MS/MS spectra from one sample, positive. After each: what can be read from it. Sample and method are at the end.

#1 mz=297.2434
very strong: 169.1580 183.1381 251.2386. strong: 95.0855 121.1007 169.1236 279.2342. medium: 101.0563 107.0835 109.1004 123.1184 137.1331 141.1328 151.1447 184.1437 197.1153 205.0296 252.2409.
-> The ion is C18H33O3+. This scan alone may not settle the call. Observed at 5.8 min.

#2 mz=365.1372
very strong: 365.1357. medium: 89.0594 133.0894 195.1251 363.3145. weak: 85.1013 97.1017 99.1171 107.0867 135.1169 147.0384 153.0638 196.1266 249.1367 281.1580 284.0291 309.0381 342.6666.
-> The ion is C20H22NaO5+. This ion alone may not settle the call. Observed at 5.8 min.

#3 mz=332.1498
very strong: 149.0606 [C9H9O2+ (*CCOC(=O)c1ccccc1)]. medium: 105.0325 150.0638. weak: 124.0809 125.1318 153.0217 193.1013 204.1629 205.0950 267.2437 269.2033 293.6944 313.1942 330.2080.
-> Diethylene glycol dibenzoate, O=C(OCCOCCOC(=O)c1ccccc1)c1ccccc1; C18H18O5, [M+NH4]+. No standard was run. This scan alone may not settle the call. Observed at 5.2 min.
Structure candidates for C18H18O5 [M+NH4]+, most likely first: Diethylene glycol dibenzoate, O=C(OCCOCCOC(=O)c1ccccc1)c1ccccc1: 0.91; none of these: 0.09

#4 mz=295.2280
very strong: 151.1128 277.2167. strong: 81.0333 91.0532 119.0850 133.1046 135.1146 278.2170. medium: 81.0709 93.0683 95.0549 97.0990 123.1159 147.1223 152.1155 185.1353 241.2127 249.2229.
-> The ion is C18H31O3+. Much of the strong signal is not assigned to this ion. Observed at 5.6 min.

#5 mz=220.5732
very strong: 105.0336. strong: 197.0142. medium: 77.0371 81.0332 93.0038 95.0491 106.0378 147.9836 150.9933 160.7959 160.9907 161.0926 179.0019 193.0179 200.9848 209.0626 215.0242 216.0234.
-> Unassigned. Observed at 5.4 min.

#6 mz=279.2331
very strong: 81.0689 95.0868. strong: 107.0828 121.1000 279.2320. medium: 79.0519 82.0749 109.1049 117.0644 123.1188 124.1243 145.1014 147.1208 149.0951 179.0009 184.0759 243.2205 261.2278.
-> The ion is C18H31O2+. Observed at 5.2 min.

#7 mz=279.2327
very strong: 81.0694 [C6H9+] 95.0850 [C7H11+]. strong: 279.2346 [C18H31O2+ (precursor)]. medium: 79.0543 [C6H7+] 85.0641 [C5H9O+] 93.0701 [C7H9+] 105.0455 107.0865 [C8H11+] 109.1016 [C8H13+] 121.0645 [C8H9O+] 121.1008 [C9H13+] 123.1163 [C9H15+] 135.1147 137.0981 137.1326 [C10H17+] 173.1355 209.1601 223.1701 [C14H23O2+].
-> Likely the lipid FA 18:3 (C18H30O2, [M+H]+). Observed at 5.2 min.

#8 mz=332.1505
very strong: 149.0598 [C9H9O2+]. medium: 105.0322 150.0621. weak: 81.0721 88.0771 99.0454 107.0847 [C8H11+] 147.9087 149.0261 151.0667 164.0792 194.1164 209.1188 251.2404 268.1383 270.1443 281.1067 312.1468.
-> The ion is C18H22NO5+. This scan alone may not settle the call. Observed at 5.3 min.

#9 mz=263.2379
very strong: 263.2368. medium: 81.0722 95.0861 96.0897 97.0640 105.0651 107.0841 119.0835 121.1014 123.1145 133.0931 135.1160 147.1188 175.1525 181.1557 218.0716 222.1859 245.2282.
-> The ion is C18H31O+. Observed at 5.5 min.

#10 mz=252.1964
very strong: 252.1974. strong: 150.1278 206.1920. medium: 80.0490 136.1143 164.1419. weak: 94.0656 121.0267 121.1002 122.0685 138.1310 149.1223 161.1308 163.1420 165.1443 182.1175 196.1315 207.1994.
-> Tentative composition C15H26NO2+. This scan alone may not settle the call. Observed at 5.4 min.

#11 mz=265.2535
very strong: 247.2440 265.2538 [C18H33O+ (precursor)]. strong: 81.0697 [C6H9+] 83.0850 [C6H11+] 95.0854 [C7H11+] 97.1016 [C7H13+] 109.1005 [C8H13+] 135.1177 [C10H15+]. medium: 79.0530 93.0696 [C7H9+] 97.0641 [C6H9O+] 107.0864 [C8H11+] 121.1006 [C9H13+] 137.1353 151.1485 [C11H19+] 163.1502 177.1660 248.2461.
-> The ion is C18H33O+. Observed at 5.9 min.

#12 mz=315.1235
very strong: 149.0606 [C9H9O2+ (*CCOC(=O)c1ccccc1)]. strong: 313.2370. medium: 105.0341 [C7H5O+ benzoyl] 150.0614. weak: 79.0546 106.0359 167.1053 279.2317.
-> Likely Diethylene glycol dibenzoate, O=C(OCCOCCOC(=O)c1ccccc1)c1ccccc1 (C18H18O5, [M+H]+). This scan alone may not settle the call. Observed at 5.2 min.
Structure candidates for C18H18O5 [M+H]+, most likely first: Diethylene glycol dibenzoate, O=C(OCCOCCOC(=O)c1ccccc1)c1ccccc1: 0.87; none of these: 0.13

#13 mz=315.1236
very strong: 149.0605 [C9H9O2+]. medium: 105.0330 [C7H5O+] 150.0643. weak: 91.0544 144.9106 145.1001 149.0087 166.0825 225.0431 257.0800 305.0934.
-> [M+H]+ of C18H18O5; best candidate, uncertain: Diethylene glycol dibenzoate, O=C(OCCOCCOC(=O)c1ccccc1)c1ccccc1. This scan alone may not settle the call. Observed at 5.4 min.
Structure candidates for C18H18O5 [M+H]+, most likely first: Diethylene glycol dibenzoate, O=C(OCCOCCOC(=O)c1ccccc1)c1ccccc1: 0.68; none of these: 0.32

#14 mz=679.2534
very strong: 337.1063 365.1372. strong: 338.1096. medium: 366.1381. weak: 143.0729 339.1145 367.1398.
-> Tentative formulas, best first: C27H43N4O14S+ 0.09. Observed at 5.3 min.

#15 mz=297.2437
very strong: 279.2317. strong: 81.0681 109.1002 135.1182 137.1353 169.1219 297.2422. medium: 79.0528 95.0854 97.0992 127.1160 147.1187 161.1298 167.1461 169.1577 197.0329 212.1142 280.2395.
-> The ion is C18H33O3+. Observed at 5.7 min.

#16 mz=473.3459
very strong: 473.3463 [C24H50NaO7+ (precursor)]. medium: 89.0590. weak: 85.0997 87.0438 [C4H7O2+] 121.0654 [C8H9O+] 131.0702 [C6H11O3+] 133.0860 146.0939 163.1142 165.0934 166.0939 177.1118 209.1213 218.1249 247.2101 271.1251 363.1755 453.3074.
-> Tentative composition C24H50NaO7+. This scan alone may not settle the call. Observed at 5.7 min.
Structure candidates for C24H50O7 [M+Na]+, most likely first: Hexaethylene glycol monododecyl ether, CCCCCCCCCCCCOCCOCCOCCOCCOCCOCCO: 0.24; none of these: 0.76

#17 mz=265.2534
very strong: 265.2539 [C18H33O+ (precursor)]. strong: 81.0694 [C6H9+] 83.0853 [C6H11+] 95.0842 97.1013 [C7H13+] 135.1201 247.2421 [C18H31+]. medium: 93.0700 [C7H9+] 107.0856 [C8H11+] 109.1010 [C8H13+] 121.1011 [C9H13+] 123.1155 149.1327 [C11H17+] 151.1493 [C11H19+] 163.1494 [C12H19+] 165.1632 [C12H21+] 177.1647 [C13H21+] 248.2473.
-> Ion C18H33O+, likely [M+H-H2O]+ of C18H34O2; structure open. Class: Fatty Acyls. Observed at 5.8 min.

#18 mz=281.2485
very strong: 83.0846 97.1015 [C7H13+] 245.2282 263.2377 [C18H31O+]. strong: 81.0694 [C6H9+] 95.0853 [C7H11+] 109.1008 [C8H13+] 111.1162 [C8H15+] 119.0862 [C9H11+] 125.1323 [C9H17+] 133.1023 [C10H13+] 147.1168 [C11H15+]. medium: 121.1028 151.1125 [C10H15O+] 161.1337 163.1487 [C12H19+] 167.1434 [C11H19O+] 179.1448.
-> Ion C18H33O2+, likely [M+H]+ of C18H32O2; structure open. Class: Fatty Acyls. Observed at 5.5 min.

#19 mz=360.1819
very strong: 163.0764 [C10H11O2+]. strong: 105.0322. medium: 89.0604 106.0349 119.0892 120.9908 155.1425 [C10H19O+] 164.0780 165.0817 189.0434 197.9395 201.1499 205.0904 244.0987 264.1627 329.6855 344.1912 358.1481.
-> Tentative composition C20H26NO5+. Class: Benzene and substituted derivatives. Observed at 5.3 min.

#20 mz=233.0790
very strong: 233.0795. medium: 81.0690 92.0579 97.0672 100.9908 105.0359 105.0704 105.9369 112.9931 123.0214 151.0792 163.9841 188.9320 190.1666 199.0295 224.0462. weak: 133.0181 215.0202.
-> [M+Na]+ of C11H14O4; best candidate, uncertain: COc1ccc(CCC(=O)O)cc1OC. Observed at 5.2 min.

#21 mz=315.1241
very strong: 149.0603 [C9H9O2+]. medium: 105.0337 [C7H5O+] 150.0638. weak: 171.0108.
-> [M+H]+ of C18H18O5; best candidate, uncertain: Diethylene glycol dibenzoate, O=C(OCCOCCOC(=O)c1ccccc1)c1ccccc1. This scan alone may not settle the call. Observed at 5.3 min.
Structure candidates for C18H18O5 [M+H]+, most likely first: Diethylene glycol dibenzoate, O=C(OCCOCCOC(=O)c1ccccc1)c1ccccc1: 0.64; none of these: 0.36

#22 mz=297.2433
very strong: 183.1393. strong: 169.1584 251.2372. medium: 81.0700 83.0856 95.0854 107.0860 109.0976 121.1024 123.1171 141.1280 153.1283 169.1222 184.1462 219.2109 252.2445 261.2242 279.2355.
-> Ion C18H33O3+, likely [M+H]+ of C18H32O3; structure open. Observed at 5.8 min.

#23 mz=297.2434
very strong: 153.1275 [C10H17O+] 183.1395 279.2331 [C18H31O2+]. strong: 81.0696 [C6H9+] 95.0849 [C7H11+] 121.1010 [C9H13+] 135.1162 [C10H15+] 169.1593 [C11H21O+] 251.2384 [C17H31O+] 261.2204 [C18H29O+]. medium: 83.0853 [C6H11+] 93.0692 [C7H9+] 99.0804 [C6H11O+] 109.1015 [C8H13+] 141.1302 233.2308 243.2140 297.2409 [C18H33O3+ (precursor)].
-> Ion C18H33O3+, likely [M+H]+ of C18H32O3; structure open. Observed at 5.8 min.

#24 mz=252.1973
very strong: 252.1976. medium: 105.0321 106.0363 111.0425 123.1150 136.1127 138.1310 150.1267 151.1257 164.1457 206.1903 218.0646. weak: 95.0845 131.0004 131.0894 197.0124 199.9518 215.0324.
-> Tentative composition C15H26NO2+. This scan alone may not settle the call. Observed at 5.4 min.

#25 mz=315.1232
very strong: 149.0605 [C9H9O2+]. strong: 105.0337 [C7H5O+]. medium: 150.0628. weak: 97.0624 160.0747 182.1286 246.1357.
-> [M+H]+ of C18H18O5; best candidate, uncertain: Diethylene glycol dibenzoate, O=C(OCCOCCOC(=O)c1ccccc1)c1ccccc1. Class: Benzene and substituted derivatives. This scan alone may not settle the call. Observed at 5.3 min.
Structure candidates for C18H18O5 [M+H]+, most likely first: Diethylene glycol dibenzoate, O=C(OCCOCCOC(=O)c1ccccc1)c1ccccc1: 0.68; none of these: 0.32

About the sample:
Organism or sample type: Homo sapiens
Acquired on: maXis
Extract: ethanol extraction
Material: stool
Clinical group: rotavirus vaccine responder
Recent antibiotic use: Never
Title: CMI - UVA Fecal Metabolomics 10.11.2018
Keywords: CMI, GNPS, Fecal, Metabolomics
